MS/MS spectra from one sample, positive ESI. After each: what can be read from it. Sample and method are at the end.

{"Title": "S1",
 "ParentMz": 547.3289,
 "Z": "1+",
 "ms2": {"83.0857": [58, "C6H11+"], "255.1494": [999, "C16H19N2O+"], "256.1527": 172, "422.2440": [845, "C25H32N3O3+ loss of C7H11NO"], "423.2475": 249, "547.3289": [156, "C32H43N4O4+ precursor"]}}
Likely formula C32H42N4O4 ([M+H]+, ion C32H43N4O4+). Likely class: Tetrapyrroles and derivatives. It comes off at 4.2 min.

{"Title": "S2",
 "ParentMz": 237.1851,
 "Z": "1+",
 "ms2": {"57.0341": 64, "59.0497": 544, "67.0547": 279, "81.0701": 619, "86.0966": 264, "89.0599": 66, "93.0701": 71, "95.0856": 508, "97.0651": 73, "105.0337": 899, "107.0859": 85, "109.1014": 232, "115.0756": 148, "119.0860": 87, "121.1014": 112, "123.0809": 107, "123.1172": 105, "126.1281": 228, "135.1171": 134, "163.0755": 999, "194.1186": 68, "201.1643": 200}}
Mass differences fit 2 H2O to 201.1643. Low-mass fragments fit 135.1171 C10H15+, 123.1172 C9H15+, 123.0809 C8H11O+, 121.1014 C9H13+, 119.0860 C9H11+, 115.0756 C6H11O2+, 109.1014 C8H13+, 107.0859 C8H11+, 97.0651 C6H9O+, 95.0856 C7H11+, 93.0701 C7H9+, 89.0599 C4H9O2+, 86.0966 C5H12N+, 81.0701 C6H9+, 67.0547 C5H7+, 59.0497 C3H7O+, 57.0341 C3H5O+. Possible markers: 86.0966 (leucine or isoleucine immonium). No confident formula. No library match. It comes off at 4.1 min.

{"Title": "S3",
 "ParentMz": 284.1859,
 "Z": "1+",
 "ms2": {"59.0496": [314, "C3H7O+"], "73.0288": [100, "C3H5O2+"], "79.0545": [106, "C6H7+"], "81.0700": [99, "C6H9+"], "89.0599": 234, "93.0701": [162, "C7H9+ loss of C8H17NO4"], "95.0856": [149, "C7H11+ loss of C8H15NO4"], "99.0806": [200, "C6H11O+ loss of C9H15NO3"], "105.0336": [142, "C7H5O+ loss of C8H21NO3"], "107.0857": [185, "C8H11+ loss of C7H15NO4"], "109.1014": [135, "C8H13+ loss of C7H13NO4"], "117.0912": [101, "C6H13O2+ loss of C9H13NO2"], "121.1015": [258, "C9H13+ loss of C6H13NO4"], "125.0600": [98, "C7H9O2+ loss of C8H17NO2"], "125.0964": [102, "C8H13O+ loss of C7H13NO3"], "133.1020": [114, "C10H13+ loss of C5H13NO4"], "135.1172": [138, "C10H15+ loss of C5H11NO4"], "137.0966": [106, "C9H13O+ loss of C6H13NO3"], "163.0755": 999, "164.0793": 119, "249.1489": [192, "C15H21O3+ loss of H2O + NH3"], "249.1851": 451}}
Likely formula C15H22O4 ([M+NH4]+, ion C15H26NO4+). It comes off at 4.0 min.

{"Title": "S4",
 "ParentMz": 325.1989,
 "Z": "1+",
 "ms2": {"81.0700": [28, "C6H9+"], "88.0757": 20, "91.8909": 20, "95.0856": [40, "C7H11+"], "107.0856": [22, "C8H11+"], "109.1014": [35, "C8H13+"], "111.0807": [25, "C7H11O+"], "121.1014": [19, "C9H13+"], "123.0807": [25, "C8H11O+"], "125.0967": [22, "C8H13O+"], "149.0960": [19, "C10H13O+ loss of C6H17NaO4"], "166.1229": 106, "167.1264": 20, "194.1184": 22, "267.0677": 34, "285.0785": 55, "289.1796": 22, "291.1953": 21, "303.0891": 109, "304.0912": 19, "307.1890": [21, "C16H28NaO4+ loss of H2O"], "325.1988": [999, "C16H30NaO5+ precursor"]}}
Likely formula C16H30O5 ([M+Na]+, ion C16H30NaO5+). Another ion of the same compound would help confirm this. It comes off at 3.9 min.

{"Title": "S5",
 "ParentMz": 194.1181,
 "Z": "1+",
 "ms2": {"58.0656": [93, "C3H8N+ loss of C8H8O2"], "67.0546": [45, "C5H7+ loss of C6H9NO2"], "73.0287": [44, "C3H5O2+ loss of C8H11N"], "80.0497": [76, "C5H6N+ loss of C6H10O2"], "81.0701": [40, "C6H9+ loss of C5H7NO2"], "82.0654": [112, "C5H8N+ loss of C6H8O2"], "82.9894": 104, "89.0598": 242, "93.0700": [50, "C7H9+ loss of C4H7NO2"], "94.0652": [197, "C6H8N+ loss of C5H8O2"], "95.0856": [34, "C7H11+ loss of C4H5NO2"], "107.0857": [48, "C8H11+ loss of C3H5NO2"], "110.0602": [132, "C6H8NO+ loss of C5H8O"], "113.0598": [35, "C6H9O2+ loss of C5H7N"], "133.0861": 64, "135.0444": [308, "C8H7O2+ loss of C3H9N"], "135.1172": [148, "C10H15+ loss of CHNO2"], "138.0553": [750, "C7H8NO2+ loss of C4H8"], "139.0587": 46, "148.1124": [341, "C10H14N+ loss of CH2O2"], "149.1155": 34, "194.1181": [999, "C11H16NO2+ precursor"]}}
Likely formula C11H15NO2 ([M+H]+, ion C11H16NO2+). It comes off at 4.2 min.

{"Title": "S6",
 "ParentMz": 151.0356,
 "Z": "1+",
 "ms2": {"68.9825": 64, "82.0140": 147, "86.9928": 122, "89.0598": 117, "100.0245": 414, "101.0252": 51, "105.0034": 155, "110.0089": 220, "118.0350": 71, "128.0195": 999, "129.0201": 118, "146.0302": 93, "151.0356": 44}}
Reads as magnesium adduct ion (MgC5H7N2O2+). It comes off at 4.0 min.

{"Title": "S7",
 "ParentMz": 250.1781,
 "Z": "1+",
 "ms2": {"57.0704": [35, "C4H9+ loss of C9H16NNaO2"], "59.0497": [186, "C3H7O+ loss of C10H18NNaO"], "67.0546": [20, "C5H7+ loss of C8H18NNaO2"], "81.0701": [26, "C6H9+ loss of C7H16NNaO2"], "85.0649": [14, "C5H9O+ loss of C8H16NNaO"], "93.0698": [21, "C7H9+ loss of C6H16NNaO2"], "95.0856": [35, "C7H11+ loss of C6H14NNaO2"], "107.0855": [15, "C8H11+ loss of C5H14NNaO2"], "109.0649": [18, "C7H9O+ loss of C6H16NNaO"], "109.1013": [32, "C8H13+ loss of C5H12NNaO2"], "121.1013": [30, "C9H13+ loss of C4H12NNaO2"], "123.0808": [16, "C8H11O+ loss of C5H14NNaO"], "123.1170": [13, "C9H15+ loss of C4H10NNaO2"], "131.0855": [13, "C10H11+ loss of C3H14NNaO2"], "133.1015": [30, "C10H13+ loss of C3H12NNaO2"], "134.0399": 14, "135.1171": [17, "C10H15+ loss of C3H10NNaO2"], "159.1168": [17, "C12H15+ loss of CH10NNaO2"], "175.1122": 26, "219.1027": 15, "233.1537": 24, "250.1779": [999, "C13H25NNaO2+ precursor"]}}
[M+Na]+ of C13H25NO2; a weak lead is 13-aminotridec-8-enoic acid, NCCCCC=CCCCCCCC(=O)O or something close to it. Likely class: Fatty Acyls. Another ion of the same compound would help confirm this. It comes off at 4.1 min.

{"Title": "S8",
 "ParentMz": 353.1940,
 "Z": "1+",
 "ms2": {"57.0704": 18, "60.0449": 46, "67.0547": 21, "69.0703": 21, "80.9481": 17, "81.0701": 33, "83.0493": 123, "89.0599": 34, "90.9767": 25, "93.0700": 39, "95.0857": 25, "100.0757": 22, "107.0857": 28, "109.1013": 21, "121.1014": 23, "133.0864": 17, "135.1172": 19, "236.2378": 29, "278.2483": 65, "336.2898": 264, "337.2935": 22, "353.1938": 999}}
The ion is C17H30NaO6+. Another ion of the same compound would help confirm this. It comes off at 4.4 min.

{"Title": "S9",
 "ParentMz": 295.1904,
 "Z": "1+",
 "ms2": {"67.0546": [122, "C5H7+"], "69.0702": [122, "C5H9+"], "71.0859": [187, "C5H11+"], "81.0700": [195, "C6H9+"], "90.9768": 330, "93.0699": [177, "C7H9+"], "95.0857": [213, "C7H11+"], "107.0857": [200, "C8H11+ loss of C9H16O4"], "109.1013": [134, "C8H13+ loss of C9H14O4"], "121.1014": [165, "C9H13+ loss of C8H14O4"], "125.0599": [141, "C7H9O2+ loss of C10H18O2"], "125.0962": [136, "C8H13O+ loss of C9H14O3"], "127.1121": [128, "C8H15O+ loss of C9H12O3"], "135.1170": [139, "C10H15+ loss of C7H12O4"], "137.0966": [127, "C9H13O+ loss of C8H14O3"], "147.1172": [132, "C11H15+ loss of C6H12O4"], "151.1120": [134, "C10H15O+ loss of C7H12O3"], "171.1381": [999, "C10H19O2+ loss of C7H8O2"], "172.1414": 126, "209.1174": [579, "C12H17O3+ loss of C5H10O"], "277.2157": 217, "295.1881": [214, "C17H27O4+ precursor"]}}
Likely formula C17H26O4 ([M+H]+, ion C17H27O4+). It comes off at 4.1 min.

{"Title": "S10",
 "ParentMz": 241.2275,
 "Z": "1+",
 "ms2": {"57.0704": [65, "C4H9+ loss of C10H20N2O"], "61.0401": 123, "69.0703": [130, "C5H9+ loss of C9H20N2O"], "71.0858": [44, "C5H11+ loss of C9H18N2O"], "73.0400": [920, "C2H5N2O+ loss of C12H24"], "81.0701": [83, "C6H9+ loss of C8H20N2O"], "83.0857": [123, "C6H11+ loss of C8H18N2O"], "95.0855": [85, "C7H11+ loss of C7H18N2O"], "97.1013": [95, "C7H13+ loss of C7H16N2O"], "109.1012": [51, "C8H13+ loss of C6H16N2O"], "111.1169": [51, "C8H15+ loss of C6H14N2O"], "121.1012": [44, "C9H13+ loss of C5H16N2O"], "198.2218": [50, "C13H28N+ loss of HNCO"], "223.1691": 38, "241.2272": [999, "C14H29N2O+ precursor"]}}
Likely formula C14H28N2O ([M+H]+, ion C14H29N2O+). It comes off at 4.3 min.
Ranked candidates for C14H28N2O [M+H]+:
  4-undecylimidazolidin-2-one, CCCCCCCCCCCC1CNC(=O)N1 0.08
  5,5-dipentyl-1,3-diazinan-2-one, CCCCCC1(CCCCC)CNC(=O)NC1 0.07
  4,5,6-tri(propan-2-yl)-1,3-diazepan-2-one, CC(C)C1CNC(=O)NC(C(C)C)C1C(C)C 0.04
  CCCCCC1(CCCCC)CCNC(=O)N1 (in silico) 0.03
  not listed 0.78

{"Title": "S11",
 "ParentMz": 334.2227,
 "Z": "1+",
 "ms2": {"69.0702": [54, "C5H9+"], "81.0337": [999, "C5H5O+"], "81.0701": [41, "C6H9+"], "82.0370": 59, "83.0857": [150, "C6H11+"], "90.9767": 47, "95.0857": [84, "C7H11+"], "97.1013": [57, "C7H13+"], "109.1013": [43, "C8H13+"], "111.0807": [111, "C7H11O+"], "125.0964": [91, "C8H13O+"], "129.0912": [225, "C7H13O2+"], "139.0760": [47, "C8H11O2+ loss of C8H21NO4"], "157.0860": [66, "C8H13O3+ loss of C8H19NO3"], "175.0968": [200, "C8H15O4+ loss of C8H17NO2"], "189.1126": [55, "C9H17O4+ loss of C7H15NO2"], "299.1863": [53, "C16H27O5+ loss of H2O + NH3"]}}
Likely formula C16H28O6 ([M+NH4]+, ion C16H32NO6+). It comes off at 4.2 min.

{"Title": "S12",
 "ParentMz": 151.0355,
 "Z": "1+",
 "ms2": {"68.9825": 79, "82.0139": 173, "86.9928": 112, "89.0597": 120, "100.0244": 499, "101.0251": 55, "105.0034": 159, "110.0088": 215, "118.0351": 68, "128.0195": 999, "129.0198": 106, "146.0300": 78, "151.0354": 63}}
Reads as magnesium adduct ion (MgC5H7N2O2+). It comes off at 4.4 min.

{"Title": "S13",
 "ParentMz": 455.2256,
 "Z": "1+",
 "ms2": {"69.0702": [54, "C5H9+"], "81.0700": [40, "C6H9+"], "83.0857": [27, "C6H11+"], "93.0700": [28, "C7H9+"], "95.0493": [25, "C6H7O+"], "95.0856": [26, "C7H11+"], "97.0648": [27, "C6H9O+"], "97.1013": [55, "C7H13+"], "99.0442": [34, "C5H7O2+"], "105.0700": [30, "C8H9+"], "109.0648": [31, "C7H9O+"], "109.1012": [31, "C8H13+"], "125.0961": [107, "C8H13O+"], "135.0809": [25, "C9H11O+"], "153.0912": [33, "C9H13O2+"], "171.1017": [34, "C9H15O3+"], "189.1129": [84, "C9H17O4+"], "211.0944": [332, "C9H16NaO4+"], "245.1386": [82, "C12H21O5+"], "267.1205": [226, "C12H20NaO5+ loss of C9H16O4"], "268.1242": 35, "455.2253": [999, "C21H36NaO9+ precursor"]}}
Ion formula probably C21H36NaO9+. It comes off at 4.0 min.

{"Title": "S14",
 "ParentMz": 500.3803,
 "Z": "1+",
 "ms2": {"57.0340": [70, "C3H5O+"], "59.0496": [999, "C3H7O+"], "117.0912": [350, "C6H13O2+"], "175.1331": [129, "C9H19O3+"]}}
Likely PPG (8), CC(O)COC(C)COC(C)COC(C)COC(C)COC(C)COC(C)COC(C)CO (C24H50O9, [M+NH4]+). Likely class: Organooxygen compounds. It comes off at 4.0 min.
Ranked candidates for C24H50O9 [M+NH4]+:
  PPG (8), CC(O)COC(C)COC(C)COC(C)COC(C)COC(C)COC(C)COC(C)CO 0.72
  CC(O)COC(C)COC(C)COC(C)COCC(C)OCC(C)OCC(C)OCC(C)O 0.06
  not listed 0.22

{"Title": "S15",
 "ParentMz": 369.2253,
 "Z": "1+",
 "ms2": {"60.0449": 128, "69.0702": [87, "C5H9+"], "81.0701": [81, "C6H9+"], "93.0700": [163, "C7H9+"], "95.0857": [104, "C7H11+"], "97.0648": [83, "C6H9O+"], "99.0443": [106, "C5H7O2+"], "105.0702": [85, "C8H9+"], "107.0858": [151, "C8H11+"], "111.0807": [80, "C7H11O+"], "121.1013": [97, "C9H13+"], "123.0808": [192, "C8H11O+"], "147.1171": [86, "C11H15+"], "149.0595": [84, "C9H9O2+"], "155.1071": [80, "C9H15O2+"], "183.1022": [83, "C10H15O3+ loss of C8H19NaO3"], "209.1177": 319, "255.0610": 96, "335.1858": 92, "351.2166": 100, "353.1960": 167, "369.2256": [999, "C18H34NaO6+ precursor"]}}
Ion formula probably C18H34NaO6+. Another ion of the same compound would help confirm this. It comes off at 4.0 min.

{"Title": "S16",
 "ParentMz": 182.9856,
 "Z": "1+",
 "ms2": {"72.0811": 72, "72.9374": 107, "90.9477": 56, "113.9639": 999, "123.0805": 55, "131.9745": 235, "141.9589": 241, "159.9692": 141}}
Reads as inorganic or metal-containing ion. It comes off at 4.1 min.

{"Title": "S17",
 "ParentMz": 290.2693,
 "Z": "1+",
 "ms2": {"56.0500": [57, "C3H6N+"], "57.0704": [56, "C4H9+"], "58.0656": [59, "C3H8N+"], "69.0702": [46, "C5H9+"], "71.0859": [34, "C5H11+"], "74.0603": [85, "C3H8NO+"], "81.0701": [55, "C6H9+"], "85.0648": [38, "C5H9O+"], "88.0757": [58, "C4H10NO+"], "95.0857": [47, "C7H11+ loss of C9H25NO3"], "109.1013": [34, "C8H13+ loss of C8H23NO3"], "118.0863": [36, "C5H12NO2+ loss of C11H24O"], "121.1014": [44, "C9H13+ loss of C7H23NO3"], "122.0813": [84, "C4H12NO3+ loss of C12H24"], "123.0443": 299, "135.1170": [81, "C10H15+ loss of C6H21NO3"], "147.1171": [31, "C11H15+ loss of C5H21NO3"], "153.1276": [104, "C10H17O+ loss of C6H19NO2"], "170.1541": 118, "242.2479": [385, "C15H32NO+ loss of CH4O2"], "243.2518": 51, "290.2692": [999, "C16H36NO3+ precursor"]}}
Ion formula probably C16H36NO3+. It comes off at 4.4 min.
Ranked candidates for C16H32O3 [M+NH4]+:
  16-hydroxypalmitic acid, O=C(O)CCCCCCCCCCCCCCCO 0.25
  not listed 0.75

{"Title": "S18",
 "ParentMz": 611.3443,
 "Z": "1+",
 "ms2": {"108.0810": [124, "C7H10N+"], "126.0916": [51, "C7H12NO+"], "150.0916": [309, "C9H12NO+"], "151.0951": 41, "168.1021": [999, "C9H14NO2+"], "169.1055": 80, "180.1021": [204, "C10H14NO2+"], "194.0816": [54, "C10H12NO3+"], "275.1757": [176, "C16H23N2O2+"], "293.1862": [451, "C16H25N2O3+"], "294.1898": 80}}
Ion formula probably C33H47N4O7+. Likely class: Tetrapyrroles and derivatives. It comes off at 3.9 min.

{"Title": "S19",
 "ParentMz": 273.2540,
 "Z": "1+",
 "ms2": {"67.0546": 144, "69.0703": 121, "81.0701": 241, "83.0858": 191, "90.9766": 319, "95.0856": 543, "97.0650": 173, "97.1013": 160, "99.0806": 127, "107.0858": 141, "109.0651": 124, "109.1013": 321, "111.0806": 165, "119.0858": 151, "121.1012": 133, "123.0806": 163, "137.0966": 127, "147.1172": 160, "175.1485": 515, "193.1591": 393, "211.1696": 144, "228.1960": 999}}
Mass differences fit C2H7N to 228.1960. Low-mass fragments fit 109.1013 C8H13+, 99.0806 C6H11O+, 97.1013 C7H13+, 95.0856 C7H11+, 83.0858 C6H11+, 81.0701 C6H9+, 69.0703 C5H9+, 67.0546 C5H7+. Formula candidates: C15H33N2O2+, score 0.19. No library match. It comes off at 4.1 min.

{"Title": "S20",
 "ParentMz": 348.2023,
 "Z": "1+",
 "ms2": {"81.0701": [96, "C6H9+"], "91.0544": [41, "C7H7+"], "95.0857": [76, "C7H11+"], "105.0337": [46, "C7H5O+"], "113.0599": [519, "C6H9O2+"], "114.0633": 48, "121.0287": [170, "C7H5O2+"], "125.0966": [50, "C8H13O+"], "133.1015": [50, "C10H13+"], "149.0600": [660, "C9H9O2+ loss of C7H21NO5"], "150.0636": 56, "165.0549": [999, "C9H9O3+ loss of C7H21NO4"], "166.0581": 101, "233.9396": 43, "277.2165": 72, "331.1926": 46}}
Ion formula probably C16H30NO7+. It comes off at 4.4 min.
Ranked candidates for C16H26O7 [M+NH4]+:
  Tetraethylene glycol dimethacrylate, C=C(C)C(=O)OCCOCCOCCOCCOC(=O)C(=C)C 0.43
  not listed 0.57

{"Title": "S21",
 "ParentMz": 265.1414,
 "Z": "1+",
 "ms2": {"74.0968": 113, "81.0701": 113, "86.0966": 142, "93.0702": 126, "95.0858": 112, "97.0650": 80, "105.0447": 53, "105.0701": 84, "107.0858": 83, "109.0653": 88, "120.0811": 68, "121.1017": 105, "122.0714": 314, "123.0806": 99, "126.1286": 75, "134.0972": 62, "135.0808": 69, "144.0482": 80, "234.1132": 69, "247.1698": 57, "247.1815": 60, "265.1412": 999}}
Low-mass fragments fit 134.0972 C9H12N+, 126.1286 C8H16N+, 123.0806 C8H11O+, 122.0714 C6H8N3+, 121.1017 C9H13+, 120.0811 C8H10N+, 109.0653 C7H9O+, 107.0858 C8H11+, 105.0447 C6H5N2+, 97.0650 C6H9O+, 95.0858 C7H11+, 93.0702 C7H9+, 86.0966 C5H12N+, 81.0701 C6H9+, 74.0968 C4H12N+. Possible markers: 120.0811 (phenylalanine immonium), 86.0966 (leucine or isoleucine immonium). Formula candidates: C11H17N6O2+, score 0.17. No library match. It comes off at 4.0 min.

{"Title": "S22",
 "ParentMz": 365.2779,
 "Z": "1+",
 "ms2": {"81.0702": [77, "C6H9+"], "83.0856": [66, "C6H11+"], "83.9729": 64, "90.9766": 197, "91.8902": 69, "95.0856": [81, "C7H11+"], "97.0724": 63, "99.0441": [152, "C5H7O2+"], "109.1015": [63, "C8H13+"], "125.0594": [67, "C7H9O2+"], "126.0528": [700, "C4H9NNaO2+"], "133.1015": [85, "C10H13+"], "153.0911": [77, "C9H13O2+"], "155.8017": 65, "168.8245": 69, "184.9179": 64, "240.2322": [387, "C15H30NO+ loss of C4H8NNaO2"], "262.2141": [283, "C15H29NNaO+ loss of C4H9NO2"], "265.1432": 64, "307.2720": [618, "C17H36N2NaO+ loss of C2H2O2"], "308.2765": 74, "365.2790": [999, "C19H38N2NaO3+ precursor"]}}
[M+Na]+ of C19H38N2O3; probably Lauramidopropyl betaine, CCCCCCCCCCCC(=O)NCCC[N+](C)(C)CC(=O)[O-] or a near isomer. Likely class: Carboxylic acids and derivatives. It comes off at 4.3 min.
Ranked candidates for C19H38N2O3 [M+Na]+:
  Lauramidopropyl betaine, CCCCCCCCCCCC(=O)NCCC[N+](C)(C)CC(=O)[O-] 0.88
  not listed 0.12

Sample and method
Species: Homo sapiens
Mass spectrometer: Q Exactive
Study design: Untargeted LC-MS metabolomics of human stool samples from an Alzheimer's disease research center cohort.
Material: stool
Project: U19 Stanford ADRC Samples
